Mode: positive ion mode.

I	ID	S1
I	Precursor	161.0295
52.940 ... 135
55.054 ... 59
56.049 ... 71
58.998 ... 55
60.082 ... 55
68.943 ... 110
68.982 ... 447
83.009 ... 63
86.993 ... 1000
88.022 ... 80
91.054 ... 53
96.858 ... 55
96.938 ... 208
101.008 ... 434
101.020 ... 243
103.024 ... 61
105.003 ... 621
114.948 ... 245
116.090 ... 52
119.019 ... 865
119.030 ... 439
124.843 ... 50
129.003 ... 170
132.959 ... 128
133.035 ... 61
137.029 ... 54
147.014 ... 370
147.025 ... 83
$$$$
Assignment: Precursor loses CH4O to 129.003, C2H2O to 119.019, C2H4O2 to 101.008. RT 12.3 min. Collision energy 35.

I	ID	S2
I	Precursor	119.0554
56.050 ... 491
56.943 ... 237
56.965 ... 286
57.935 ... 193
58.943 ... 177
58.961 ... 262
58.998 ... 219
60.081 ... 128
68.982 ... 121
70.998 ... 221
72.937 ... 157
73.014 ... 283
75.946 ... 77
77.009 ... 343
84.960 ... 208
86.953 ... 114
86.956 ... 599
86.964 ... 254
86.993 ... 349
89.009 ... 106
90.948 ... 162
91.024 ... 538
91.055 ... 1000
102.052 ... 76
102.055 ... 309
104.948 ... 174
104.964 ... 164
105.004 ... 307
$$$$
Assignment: Precursor loses C2H4 to 91.024, C3H6 to 77.009. The spectrum may be mixed. RT 12.4 min. Collision energy 35.

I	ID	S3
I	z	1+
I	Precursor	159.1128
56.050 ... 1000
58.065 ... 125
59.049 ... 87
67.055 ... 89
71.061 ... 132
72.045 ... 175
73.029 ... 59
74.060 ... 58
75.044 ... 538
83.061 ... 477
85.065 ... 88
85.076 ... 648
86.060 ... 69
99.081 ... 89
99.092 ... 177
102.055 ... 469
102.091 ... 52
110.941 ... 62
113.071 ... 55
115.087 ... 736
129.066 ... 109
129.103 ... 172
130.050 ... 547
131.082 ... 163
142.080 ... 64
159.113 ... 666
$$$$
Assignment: Ion formula probably C7H15N2O2+. (p = 0.76). RT 12.4 min. Collision energy 35.
Annotated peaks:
m/z 56.050 C3H6N+
m/z 58.065 C3H8N+
m/z 59.049 C3H7O+
m/z 67.055 C5H7+
m/z 71.061 C3H7N2+
m/z 72.045 C3H6NO+
m/z 73.029 C3H5O2+
m/z 74.060 C3H8NO+
m/z 75.044 C3H7O2+
m/z 83.061 C4H7N2+
m/z 85.076 C4H9N2+
m/z 86.060 C4H8NO+
m/z 99.081 C6H11O+
m/z 99.092 C5H11N2+
m/z 102.055 C4H8NO2+
m/z 102.091 C5H12NO+
m/z 113.071 C5H9N2O+
m/z 115.087 C5H11N2O+
m/z 129.066 C5H9N2O2+
m/z 129.103 C6H13N2O+
m/z 131.082 C5H11N2O2+
m/z 159.113 precursor

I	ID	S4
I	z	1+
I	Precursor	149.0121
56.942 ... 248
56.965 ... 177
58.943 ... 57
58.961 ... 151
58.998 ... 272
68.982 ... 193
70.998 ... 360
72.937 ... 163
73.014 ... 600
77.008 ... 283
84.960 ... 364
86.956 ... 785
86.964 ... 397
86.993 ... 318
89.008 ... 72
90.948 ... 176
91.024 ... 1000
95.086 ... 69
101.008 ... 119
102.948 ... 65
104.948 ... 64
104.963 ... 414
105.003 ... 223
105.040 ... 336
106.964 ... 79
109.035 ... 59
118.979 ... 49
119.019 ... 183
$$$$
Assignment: Precursor loses CH4S to 101.008. RT 12.4 min. Collision energy 35.

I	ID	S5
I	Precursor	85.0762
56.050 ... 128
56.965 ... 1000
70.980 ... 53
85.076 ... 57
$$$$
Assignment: The ion is C4H9N2+. Possibly formed in the source. Some main peaks are unassigned, so the spectrum may be mixed. The spectrum may be mixed. RT 12.4 min. Collision energy 35.

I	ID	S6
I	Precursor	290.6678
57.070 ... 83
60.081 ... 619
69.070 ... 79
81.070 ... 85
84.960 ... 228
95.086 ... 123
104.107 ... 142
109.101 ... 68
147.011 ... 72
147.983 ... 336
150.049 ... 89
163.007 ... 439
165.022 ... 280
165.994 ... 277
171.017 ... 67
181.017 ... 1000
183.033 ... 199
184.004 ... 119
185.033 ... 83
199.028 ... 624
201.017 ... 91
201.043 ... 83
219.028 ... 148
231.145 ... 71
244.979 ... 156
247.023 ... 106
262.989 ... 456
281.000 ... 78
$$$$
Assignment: Small ions: 81.070 C6H9+, 69.070 C5H9+, 60.081 C3H10N+, 57.070 C4H9+. The spectrum may be mixed. RT 12.5 min. Collision energy 35.

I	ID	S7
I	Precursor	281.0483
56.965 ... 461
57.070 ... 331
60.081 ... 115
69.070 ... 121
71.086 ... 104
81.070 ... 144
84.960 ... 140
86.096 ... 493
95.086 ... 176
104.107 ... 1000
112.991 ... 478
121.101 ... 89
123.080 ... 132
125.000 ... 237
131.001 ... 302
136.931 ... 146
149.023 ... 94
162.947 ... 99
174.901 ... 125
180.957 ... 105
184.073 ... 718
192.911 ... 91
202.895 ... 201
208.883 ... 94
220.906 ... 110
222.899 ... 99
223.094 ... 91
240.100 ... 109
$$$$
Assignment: Small ions: 149.023 C8H5O3+, 123.080 C8H11O+, 95.086 C7H11+, 81.070 C6H9+, 71.086 C5H11+, 69.070 C5H9+, 60.081 C3H10N+, 57.070 C4H9+. The spectrum may be mixed. RT 12.5 min. Collision energy 35.

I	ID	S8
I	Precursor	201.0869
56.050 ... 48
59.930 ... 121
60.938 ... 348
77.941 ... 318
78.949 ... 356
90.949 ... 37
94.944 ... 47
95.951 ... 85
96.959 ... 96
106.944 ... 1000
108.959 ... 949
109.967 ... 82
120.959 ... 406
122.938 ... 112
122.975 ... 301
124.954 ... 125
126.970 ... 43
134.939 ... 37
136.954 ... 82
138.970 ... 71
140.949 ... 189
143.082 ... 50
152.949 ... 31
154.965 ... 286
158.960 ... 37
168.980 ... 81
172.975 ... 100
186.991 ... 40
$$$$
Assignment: Likely inorganic or metal-containing ion. (p = 0.80). RT 12.5 min. Collision energy 35.

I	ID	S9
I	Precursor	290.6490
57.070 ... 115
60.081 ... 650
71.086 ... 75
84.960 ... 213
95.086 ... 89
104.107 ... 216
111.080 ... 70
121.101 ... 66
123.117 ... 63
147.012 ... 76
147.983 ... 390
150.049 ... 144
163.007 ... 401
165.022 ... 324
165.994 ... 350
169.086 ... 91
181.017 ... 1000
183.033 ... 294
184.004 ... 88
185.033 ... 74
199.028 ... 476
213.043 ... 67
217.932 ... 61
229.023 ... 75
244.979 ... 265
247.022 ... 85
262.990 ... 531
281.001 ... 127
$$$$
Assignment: Small ions: 71.086 C5H11+, 60.081 C3H10N+, 57.070 C4H9+. The spectrum may be mixed. RT 12.5 min. Collision energy 35.

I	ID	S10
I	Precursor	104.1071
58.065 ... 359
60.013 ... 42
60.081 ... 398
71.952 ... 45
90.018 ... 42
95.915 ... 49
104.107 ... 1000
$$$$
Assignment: [M]+ of C5H14NO; a weak lead is Choline, C[N+](C)(C)CCO or something close to it. Likely class: Organonitrogen compounds. (p = 0.60). RT 12.6 min. Collision energy 35.
Annotated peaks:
m/z 58.065 C3H8N+
m/z 60.081 C3H10N+
m/z 104.107 precursor
Ranked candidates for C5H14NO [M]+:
Choline, C[N+](C)(C)CCO 45%
other 55%

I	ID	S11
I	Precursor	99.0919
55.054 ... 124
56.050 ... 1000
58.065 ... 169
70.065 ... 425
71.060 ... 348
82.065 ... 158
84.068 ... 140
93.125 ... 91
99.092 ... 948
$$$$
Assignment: C5H11N2+; most likely C5H10N2 as [M+H]+. No structure assigned. (p = 0.74) The spectrum may be mixed. RT 12.7 min. Collision energy 35.
Annotated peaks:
m/z 55.054 C4H7+
m/z 56.050 C3H6N+
m/z 58.065 C3H8N+
m/z 70.065 C4H8N+
m/z 71.060 C3H7N2+
m/z 82.065 C5H8N+
m/z 99.092 precursor

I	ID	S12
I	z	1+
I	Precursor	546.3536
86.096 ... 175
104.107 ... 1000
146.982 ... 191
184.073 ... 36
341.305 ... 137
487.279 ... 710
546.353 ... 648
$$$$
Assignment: C26H54NNaO7P+; most likely C26H54NO7P as [M+Na]+. No structure assigned. Likely class: Glycerophospholipids. (p = 0.97). RT 12.7 min. Collision energy 35.
Annotated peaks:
m/z 86.096 C5H12N+
m/z 104.107 C5H14NO+
m/z 146.982 C2H5NaO4P+
m/z 341.305 C21H41O3+
m/z 487.279 C23H45NaO7P+
m/z 546.353 precursor

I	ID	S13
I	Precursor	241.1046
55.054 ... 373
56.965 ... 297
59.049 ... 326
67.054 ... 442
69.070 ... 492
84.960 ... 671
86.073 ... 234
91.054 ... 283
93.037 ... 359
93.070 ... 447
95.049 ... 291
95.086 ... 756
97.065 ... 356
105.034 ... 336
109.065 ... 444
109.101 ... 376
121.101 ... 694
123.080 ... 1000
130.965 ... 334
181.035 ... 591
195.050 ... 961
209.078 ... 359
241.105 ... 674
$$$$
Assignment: Precursor loses CH4O to 209.078. Small ions: 109.101 C8H13+, 97.065 C6H9O+, 95.086 C7H11+, 91.054 C7H7+, 69.070 C5H9+, 67.054 C5H7+, 59.049 C3H7O+, 55.054 C4H7+. Often a marker: 91.054 (benzyl or tropylium); isomers are possible. The spectrum may be mixed. RT 12.7 min. Collision energy 35.

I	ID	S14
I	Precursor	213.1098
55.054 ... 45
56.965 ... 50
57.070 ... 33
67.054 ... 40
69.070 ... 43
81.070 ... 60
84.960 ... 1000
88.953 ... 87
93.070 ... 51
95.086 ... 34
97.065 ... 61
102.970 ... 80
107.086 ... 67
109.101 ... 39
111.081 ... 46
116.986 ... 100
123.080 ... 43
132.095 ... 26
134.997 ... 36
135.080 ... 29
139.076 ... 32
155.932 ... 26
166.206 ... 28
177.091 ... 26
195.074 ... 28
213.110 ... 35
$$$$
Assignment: Ion formula probably C9H18NaO4+. This spectrum alone may not be enough to confirm it. Some main peaks are unassigned, so the spectrum may be mixed. The spectrum may be mixed. RT 12.7 min. Collision energy 35.

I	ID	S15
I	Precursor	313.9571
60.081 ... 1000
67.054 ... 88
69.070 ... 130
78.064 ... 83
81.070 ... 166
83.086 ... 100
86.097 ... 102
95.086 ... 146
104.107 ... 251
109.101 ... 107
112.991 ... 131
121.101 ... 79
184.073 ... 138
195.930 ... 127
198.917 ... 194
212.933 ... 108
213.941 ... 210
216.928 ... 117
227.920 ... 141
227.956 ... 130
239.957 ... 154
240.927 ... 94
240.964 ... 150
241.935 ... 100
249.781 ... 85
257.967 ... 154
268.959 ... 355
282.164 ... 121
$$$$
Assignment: Likely inorganic or metal-containing ion. (p = 0.80). RT 12.8 min. Collision energy 35.

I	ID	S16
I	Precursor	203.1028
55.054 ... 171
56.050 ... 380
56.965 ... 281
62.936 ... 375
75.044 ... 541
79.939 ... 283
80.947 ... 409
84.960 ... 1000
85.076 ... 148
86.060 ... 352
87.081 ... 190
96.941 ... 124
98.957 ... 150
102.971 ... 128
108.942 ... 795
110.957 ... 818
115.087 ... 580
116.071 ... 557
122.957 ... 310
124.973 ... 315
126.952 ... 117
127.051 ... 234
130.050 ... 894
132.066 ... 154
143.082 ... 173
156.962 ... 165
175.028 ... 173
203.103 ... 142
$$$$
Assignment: Small ions: 143.082 C6H11N2O2+, 132.066 C5H10NO3+, 130.050 C5H8NO3+, 127.051 C5H7N2O2+, 116.071 C5H10NO2+, 115.087 C5H11N2O+, 87.081 C5H11O+, 86.060 C4H8NO+, 85.076 C4H9N2+, 75.044 C3H7O2+, 56.050 C3H6N+, 55.054 C4H7+. The spectrum may be mixed. RT 12.8 min. Collision energy 35.

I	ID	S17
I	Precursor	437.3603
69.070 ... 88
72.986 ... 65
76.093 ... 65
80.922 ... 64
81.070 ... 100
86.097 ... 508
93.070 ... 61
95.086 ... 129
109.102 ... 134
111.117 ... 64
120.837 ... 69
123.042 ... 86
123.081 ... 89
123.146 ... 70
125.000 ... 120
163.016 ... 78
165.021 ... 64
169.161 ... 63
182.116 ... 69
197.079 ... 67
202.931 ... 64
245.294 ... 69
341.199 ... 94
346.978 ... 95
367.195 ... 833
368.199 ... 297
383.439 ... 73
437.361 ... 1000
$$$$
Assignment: Small ions: 123.081 C8H11O+, 111.117 C8H15+, 109.102 C8H13+, 95.086 C7H11+, 93.070 C7H9+, 86.097 C5H12N+, 81.070 C6H9+, 69.070 C5H9+. Often a marker: 86.097 (leucine or isoleucine immonium); isomers are possible. The spectrum may be mixed. RT 12.8 min. Collision energy 35.

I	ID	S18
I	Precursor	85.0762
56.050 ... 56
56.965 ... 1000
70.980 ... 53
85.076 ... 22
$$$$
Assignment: The ion is C4H9N2+. Possibly formed in the source. Some main peaks are unassigned, so the spectrum may be mixed. The spectrum may be mixed. RT 12.8 min. Collision energy 35.

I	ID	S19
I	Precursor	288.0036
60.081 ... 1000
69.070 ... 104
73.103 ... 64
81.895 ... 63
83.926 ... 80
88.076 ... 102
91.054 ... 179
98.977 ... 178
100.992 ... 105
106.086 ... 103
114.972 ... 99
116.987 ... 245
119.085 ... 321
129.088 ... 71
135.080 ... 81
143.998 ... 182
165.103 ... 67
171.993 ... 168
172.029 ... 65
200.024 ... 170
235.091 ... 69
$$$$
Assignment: Small ions: 69.070 C5H9+, 60.081 C3H10N+. RT 12.9 min. Collision energy 35.

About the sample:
MS platform: Thermo Orbitrap ID-X tribrid
Study design: Plasma metabolomics of adult COVID-19 patients to find metabolite changes linked to disease severity (non-severe outpatients versus severe hospitalized patients).
Run details: run type: pooled QC; chromatography: Reversed phase; Thermo Accucore C18 (100 2.1mm, 2.6um); material: Blood (plasma)
Project: Metabolomics of COVID patients
Accession: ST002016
